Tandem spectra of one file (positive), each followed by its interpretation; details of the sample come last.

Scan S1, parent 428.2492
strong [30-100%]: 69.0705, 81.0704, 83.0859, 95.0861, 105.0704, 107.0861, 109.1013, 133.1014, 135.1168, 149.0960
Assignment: Formula candidates: C18H38NO10+ (95% of fragment height). Top candidate: [M+NH4]+ of C18H34O10. Under C18H38NO10+: assigned ions: 149.0960 C10H13O+, 135.1168 C10H15+, 133.1014 C10H13+, 109.1013 C8H13+, 107.0861 C8H11+, 105.0704 C8H9+, 95.0861 C7H11+, 83.0859 C6H11+, 81.0704 C6H9+, 69.0705 C5H9+. tR 6.3 min.

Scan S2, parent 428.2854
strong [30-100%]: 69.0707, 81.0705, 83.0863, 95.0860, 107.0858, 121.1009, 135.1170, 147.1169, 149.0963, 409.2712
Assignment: Formula candidates: C19H42NO9+ (89% of fragment height). Under C19H42NO9+: fragment formulas: 149.0963 C10H13O+, 147.1169 C11H15+, 135.1170 C10H15+, 121.1009 C9H13+, 107.0858 C8H11+, 95.0860 C7H11+, 83.0863 C6H11+, 81.0705 C6H9+, 69.0707 C5H9+. tR 6.3 min.

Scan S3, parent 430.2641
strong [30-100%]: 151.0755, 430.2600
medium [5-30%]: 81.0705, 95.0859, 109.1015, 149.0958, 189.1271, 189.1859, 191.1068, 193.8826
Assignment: Formula candidates: C18H40NO10+ (82% of fragment height). Under C18H40NO10+: fragments: 191.1068 C12H15O2+, 189.1859 C11H25O2+, 189.1271 C13H17O+, 151.0755 C9H11O2+, 149.0958 C10H13O+, 109.1015 C8H13+, 95.0859 C7H11+, 81.0705 C6H9+. tR 6.4 min.

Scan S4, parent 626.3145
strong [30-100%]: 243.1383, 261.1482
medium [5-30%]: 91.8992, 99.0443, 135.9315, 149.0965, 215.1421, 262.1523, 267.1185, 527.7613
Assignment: Small ions: 149.0965 C10H13O+, 99.0443 C5H7O2+. tR 6.6 min.

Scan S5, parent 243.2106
strong [30-100%]: 173.1328 [C13H17+ (loss of C5H10)], 243.2108 [C18H27+ (precursor)]
medium [5-30%]: 91.0546 [C7H7+], 105.0701 [C8H9+], 117.0702 [C9H9+], 131.0856 [C10H11+], 145.1012 [C11H13+ (loss of C7H14)], 161.1323 [C12H17+ (loss of C6H10)], 187.1480 [C14H19+ (loss of C4H8)]
weak [0-5%]: 65.9332
Assignment: The ion is C18H27+. This scan alone may not settle the call. tR 7.7 min.

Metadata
Organism: Rattus norvegicus
Acquired on: Q Exactive
Latitude and longitude as deposited: 42.06 N, 87.67 W
Extract: methanol-water methanol-water (1:1)
Method: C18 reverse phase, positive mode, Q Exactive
Strain: Sprague Dawley
Material: feces
Treatment: prebiotic diet (GOS and polydextrose)
Time: time point 2
Dataset: ONR Primary - Stool and Plasma
MassIVE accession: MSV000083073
